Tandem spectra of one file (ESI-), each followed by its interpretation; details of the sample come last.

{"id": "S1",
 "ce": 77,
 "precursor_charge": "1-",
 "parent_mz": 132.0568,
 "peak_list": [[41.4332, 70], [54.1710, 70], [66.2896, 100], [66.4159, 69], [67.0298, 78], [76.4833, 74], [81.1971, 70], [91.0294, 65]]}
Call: Likely formula C7H7N3 ([M-H]-, ion C7H6N3-). Some main peaks are unassigned, so the spectrum may be mixed. Observed at 19.4 min.

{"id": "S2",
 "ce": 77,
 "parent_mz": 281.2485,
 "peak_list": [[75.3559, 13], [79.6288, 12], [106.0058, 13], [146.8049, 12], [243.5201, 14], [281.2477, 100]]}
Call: Ion formula C18H33O2-; adduct and structure open. This scan alone may not settle the call. Observed at 19.5 min.

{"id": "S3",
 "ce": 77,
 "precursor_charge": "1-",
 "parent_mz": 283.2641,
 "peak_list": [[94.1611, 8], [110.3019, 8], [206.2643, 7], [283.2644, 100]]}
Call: Tentative composition C18H35O2-. This scan alone may not settle the call. Observed at 19.4 min.

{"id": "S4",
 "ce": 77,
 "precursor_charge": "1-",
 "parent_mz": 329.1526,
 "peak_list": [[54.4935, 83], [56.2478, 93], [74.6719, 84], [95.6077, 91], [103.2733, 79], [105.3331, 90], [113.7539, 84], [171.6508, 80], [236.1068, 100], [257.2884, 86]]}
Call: Ion formula C17H26ClO4-; adduct and structure open. This ion alone may not settle the call. Some main peaks are unassigned, so the spectrum may be mixed. Observed at 19.4 min.

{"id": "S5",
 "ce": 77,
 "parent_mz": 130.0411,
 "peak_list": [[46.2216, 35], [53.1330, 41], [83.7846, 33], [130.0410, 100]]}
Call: Ion formula C7H4N3-; adduct and structure open. This scan alone may not settle the call. The spectrum may be mixed. Observed at 19.4 min.

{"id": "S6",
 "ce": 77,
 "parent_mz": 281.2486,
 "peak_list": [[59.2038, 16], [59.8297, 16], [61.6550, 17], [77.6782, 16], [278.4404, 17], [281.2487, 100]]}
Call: Ion formula C18H33O2-; adduct and structure open. This scan alone may not settle the call. Observed at 19.4 min.

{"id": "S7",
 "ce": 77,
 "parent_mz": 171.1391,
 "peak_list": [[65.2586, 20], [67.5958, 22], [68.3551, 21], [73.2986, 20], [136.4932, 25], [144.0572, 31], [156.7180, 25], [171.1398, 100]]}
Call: Ion formula C10H19O2-; adduct and structure open. This scan alone may not settle the call. Observed at 19.4 min.

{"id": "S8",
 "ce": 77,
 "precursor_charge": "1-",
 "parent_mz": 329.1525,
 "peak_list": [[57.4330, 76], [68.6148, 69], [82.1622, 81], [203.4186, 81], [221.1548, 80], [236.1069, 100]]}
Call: Ion formula C17H26ClO4-; adduct and structure open. This ion alone may not settle the call. Some main peaks are unassigned, so the spectrum may be mixed. Observed at 19.5 min.

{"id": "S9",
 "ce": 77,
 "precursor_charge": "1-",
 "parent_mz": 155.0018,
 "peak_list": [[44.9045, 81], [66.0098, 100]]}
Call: Tentative composition C3H7O5S-. This scan alone may not settle the call. Observed at 19.4 min.

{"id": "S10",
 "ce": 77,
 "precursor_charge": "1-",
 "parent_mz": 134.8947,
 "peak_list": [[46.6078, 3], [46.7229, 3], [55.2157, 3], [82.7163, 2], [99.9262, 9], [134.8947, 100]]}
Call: Likely inorganic or metal-containing ion. This scan alone may not settle the call. Observed at 19.5 min.

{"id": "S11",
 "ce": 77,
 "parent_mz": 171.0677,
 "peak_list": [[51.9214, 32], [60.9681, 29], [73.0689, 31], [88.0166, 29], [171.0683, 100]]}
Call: Ion formula C9H7N4-; adduct and structure open. This scan alone may not settle the call. The spectrum may be mixed. Observed at 19.4 min.

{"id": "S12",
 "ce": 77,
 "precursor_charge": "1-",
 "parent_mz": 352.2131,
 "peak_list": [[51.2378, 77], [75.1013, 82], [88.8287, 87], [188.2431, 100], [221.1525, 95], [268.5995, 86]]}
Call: Tentative composition C19H30NO5-. Some main peaks are unassigned, so the spectrum may be mixed. Observed at 19.5 min.

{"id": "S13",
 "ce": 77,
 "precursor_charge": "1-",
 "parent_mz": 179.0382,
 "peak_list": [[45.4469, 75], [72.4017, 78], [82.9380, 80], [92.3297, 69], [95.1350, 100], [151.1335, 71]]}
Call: Tentative composition C6H11O4S-. This scan alone may not settle the call. Some main peaks are unassigned, so the spectrum may be mixed. Observed at 19.5 min.

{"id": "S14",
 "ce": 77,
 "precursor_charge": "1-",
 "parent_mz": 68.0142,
 "peak_list": [[40.6760, 7], [44.2808, 8], [44.6399, 7], [50.0037, 58, "C3N-"], [59.6683, 7], [68.0142, 100, "precursor"]]}
Call: Likely formula C3H3NO ([M-H]-, ion C3H2NO-). This scan alone may not settle the call. Observed at 19.4 min.

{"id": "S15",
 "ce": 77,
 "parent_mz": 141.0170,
 "peak_list": [[53.4644, 2], [59.0139, 100, "C2H3O2-"], [62.2533, 3], [74.3995, 3], [88.2515, 2], [96.2587, 2], [96.5475, 2]]}
Call: Tentative composition C4H6NaO4-. This ion alone may not settle the call. Observed at 19.4 min.

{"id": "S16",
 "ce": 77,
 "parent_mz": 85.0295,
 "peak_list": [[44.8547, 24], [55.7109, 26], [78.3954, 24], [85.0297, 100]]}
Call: Tentative composition C4H5O2-. This scan alone may not settle the call. Observed at 19.5 min.

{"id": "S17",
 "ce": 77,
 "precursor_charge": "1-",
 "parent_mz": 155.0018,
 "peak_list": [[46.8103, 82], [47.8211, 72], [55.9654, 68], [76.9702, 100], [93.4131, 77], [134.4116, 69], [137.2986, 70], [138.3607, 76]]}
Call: Ion formula C3H7O5S-; adduct and structure open. This scan alone may not settle the call. Some main peaks are unassigned, so the spectrum may be mixed. Observed at 19.4 min.

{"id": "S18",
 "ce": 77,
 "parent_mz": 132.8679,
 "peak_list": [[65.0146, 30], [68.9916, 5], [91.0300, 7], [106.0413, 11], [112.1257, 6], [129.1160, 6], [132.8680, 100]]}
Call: No annotation. Observed at 19.5 min.

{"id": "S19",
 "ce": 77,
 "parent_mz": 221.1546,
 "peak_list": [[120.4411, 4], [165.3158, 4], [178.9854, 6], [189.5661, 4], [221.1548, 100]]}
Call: Ion formula C14H21O2-; adduct and structure open. This scan alone may not settle the call. Observed at 19.4 min.

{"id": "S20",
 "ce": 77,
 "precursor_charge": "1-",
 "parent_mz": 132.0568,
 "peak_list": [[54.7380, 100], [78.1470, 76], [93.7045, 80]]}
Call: Ion formula C7H6N3-; adduct and structure open. This scan alone may not settle the call. Some main peaks are unassigned, so the spectrum may be mixed. Observed at 19.4 min.

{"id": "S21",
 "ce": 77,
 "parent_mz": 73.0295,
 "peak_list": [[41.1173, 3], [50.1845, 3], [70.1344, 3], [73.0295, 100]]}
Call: Ion formula C3H5O2-; adduct and structure open. This scan alone may not settle the call. Observed at 19.5 min.

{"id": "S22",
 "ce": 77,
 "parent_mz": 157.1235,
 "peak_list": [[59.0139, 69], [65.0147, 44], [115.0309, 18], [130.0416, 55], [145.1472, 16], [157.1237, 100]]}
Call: Likely formula C9H18O2 ([M-H]-, ion C9H17O2-). The spectrum may be mixed. Observed at 19.5 min.

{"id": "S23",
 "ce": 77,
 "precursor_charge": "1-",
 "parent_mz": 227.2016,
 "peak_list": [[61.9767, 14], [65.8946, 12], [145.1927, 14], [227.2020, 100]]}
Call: Tentative composition C14H27O2-. Observed at 19.5 min.

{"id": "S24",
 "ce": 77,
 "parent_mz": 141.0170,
 "peak_list": [[59.0139, 100, "C2H3O2-"], [65.3764, 2], [84.3923, 2]]}
Call: Tentative composition C4H6NaO4-. This ion alone may not settle the call. Observed at 19.5 min.

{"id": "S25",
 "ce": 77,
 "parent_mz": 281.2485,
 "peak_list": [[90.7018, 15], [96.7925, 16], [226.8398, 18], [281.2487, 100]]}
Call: Ion formula C18H33O2-; adduct and structure open. This scan alone may not settle the call. Observed at 19.4 min.

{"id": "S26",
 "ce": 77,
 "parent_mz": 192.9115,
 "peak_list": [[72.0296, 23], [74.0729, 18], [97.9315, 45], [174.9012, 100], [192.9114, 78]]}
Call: Likely inorganic or metal-containing ion. Observed at 19.5 min.

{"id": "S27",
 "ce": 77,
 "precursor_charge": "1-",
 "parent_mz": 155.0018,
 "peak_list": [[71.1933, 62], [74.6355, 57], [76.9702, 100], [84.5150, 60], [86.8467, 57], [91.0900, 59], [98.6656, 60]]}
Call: Tentative composition C3H7O5S-. This scan alone may not settle the call. Observed at 19.5 min.

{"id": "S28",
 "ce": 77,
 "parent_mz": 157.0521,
 "peak_list": [[59.0140, 100], [65.0147, 30, "C3HN2-"], [68.0499, 27], [89.0143, 30], [115.0309, 33], [130.0413, 83, "C7H4N3-"], [157.0521, 93, "precursor"]]}
Call: Likely formula C8H6N4 ([M-H]-, ion C8H5N4-). The spectrum may be mixed. Observed at 19.4 min.
Chance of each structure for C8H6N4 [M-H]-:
- 6% [3-(cyanoamino)phenyl]cyanamide, N#CNc1cccc(NC#N)c1
- 6% [2-(cyanoamino)phenyl]cyanamide, N#CNc1ccccc1NC#N
- 5% quinoxaline-2,3-diimine, N=C1N=c2ccccc2=NC1=N
- 4% [4-(cyanoamino)phenyl]cyanamide, N#CNc1ccc(NC#N)cc1
- 79% none of these

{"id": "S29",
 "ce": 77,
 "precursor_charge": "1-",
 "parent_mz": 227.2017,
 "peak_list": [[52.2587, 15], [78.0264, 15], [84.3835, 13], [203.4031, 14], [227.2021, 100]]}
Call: Tentative composition C14H27O2-. This scan alone may not settle the call. Observed at 19.4 min.

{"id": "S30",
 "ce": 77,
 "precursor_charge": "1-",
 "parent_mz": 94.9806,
 "peak_list": [[59.9673, 3], [76.9701, 100, "CHO2S-"], [94.9807, 37, "precursor"]]}
Call: Tentative composition CH3O3S-. Observed at 19.5 min.

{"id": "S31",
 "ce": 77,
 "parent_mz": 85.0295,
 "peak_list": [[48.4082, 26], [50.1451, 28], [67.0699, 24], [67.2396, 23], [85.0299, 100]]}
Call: Tentative composition C4H5O2-. This scan alone may not settle the call. Some main peaks are unassigned, so the spectrum may be mixed. Observed at 19.4 min.

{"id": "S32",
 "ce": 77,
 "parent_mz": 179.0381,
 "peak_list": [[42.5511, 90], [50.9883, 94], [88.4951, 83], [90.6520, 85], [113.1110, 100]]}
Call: Tentative composition C6H11O4S-. This scan alone may not settle the call. Some main peaks are unassigned, so the spectrum may be mixed. Observed at 19.4 min.

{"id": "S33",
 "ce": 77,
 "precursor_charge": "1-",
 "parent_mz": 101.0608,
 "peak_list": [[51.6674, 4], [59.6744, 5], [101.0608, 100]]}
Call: Ion formula C5H9O2-; adduct and structure open. This scan alone may not settle the call. Observed at 19.5 min.

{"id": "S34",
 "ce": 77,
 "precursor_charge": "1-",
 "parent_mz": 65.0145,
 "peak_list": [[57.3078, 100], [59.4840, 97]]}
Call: Ion formula C3HN2-; adduct and structure open. This scan alone may not settle the call. Some main peaks are unassigned, so the spectrum may be mixed. Observed at 19.5 min.

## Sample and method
Acquired on: Thermo Orbitrap Exploris 240
Sample: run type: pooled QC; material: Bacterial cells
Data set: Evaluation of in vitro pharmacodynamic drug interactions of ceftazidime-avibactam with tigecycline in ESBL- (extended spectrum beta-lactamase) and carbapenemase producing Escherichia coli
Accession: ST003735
